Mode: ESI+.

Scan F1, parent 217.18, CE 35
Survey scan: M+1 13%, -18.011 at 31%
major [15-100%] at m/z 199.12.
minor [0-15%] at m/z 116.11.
Composition C12H25O3+; not identified further. This ion alone may not settle the call. Eluted at 72.2 min.

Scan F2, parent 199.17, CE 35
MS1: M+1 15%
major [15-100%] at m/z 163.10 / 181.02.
Composition C12H23O2+; not identified further. This scan alone may not settle the call. Eluted at 72.2 min.

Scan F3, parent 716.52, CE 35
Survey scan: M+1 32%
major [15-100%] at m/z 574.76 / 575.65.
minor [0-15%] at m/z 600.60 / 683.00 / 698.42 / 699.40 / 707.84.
Ion formula probably C39H75NO8P+. This scan alone may not settle the call. Eluted at 71.7 min.

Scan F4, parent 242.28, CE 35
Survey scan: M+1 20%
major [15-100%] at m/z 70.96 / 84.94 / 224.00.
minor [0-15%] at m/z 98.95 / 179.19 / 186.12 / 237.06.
Ion formula probably C16H36N+. Eluted at 72.2 min.

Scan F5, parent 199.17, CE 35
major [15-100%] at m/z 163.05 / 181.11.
Composition C12H23O2+; not identified further. This scan alone may not settle the call. Eluted at 71.8 min.

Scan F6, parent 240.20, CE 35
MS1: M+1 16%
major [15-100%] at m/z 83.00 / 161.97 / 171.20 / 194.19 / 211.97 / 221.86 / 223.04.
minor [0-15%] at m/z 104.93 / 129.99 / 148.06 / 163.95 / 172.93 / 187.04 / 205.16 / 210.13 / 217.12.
Ion formula probably C14H26NO2+. This ion alone may not settle the call. Eluted at 72.0 min.

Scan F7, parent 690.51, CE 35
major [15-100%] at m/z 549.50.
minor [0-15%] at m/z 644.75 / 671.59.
Likely inorganic or metal-containing ion. Estimated probability 0.65. The spectrum may be mixed. Eluted at 71.6 min.

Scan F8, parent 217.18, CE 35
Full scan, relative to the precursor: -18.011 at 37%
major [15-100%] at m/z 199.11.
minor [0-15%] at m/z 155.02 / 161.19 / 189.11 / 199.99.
Ion formula probably C12H25O3+. This ion alone may not settle the call. Eluted at 71.8 min.

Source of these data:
Listed for the study as a whole: food metagenome, blank sample
MS platform: LTQ-FT (Thermo Fisher Scientific)
Run details: organism: food metagenome; food: Cheeses (processed)
Data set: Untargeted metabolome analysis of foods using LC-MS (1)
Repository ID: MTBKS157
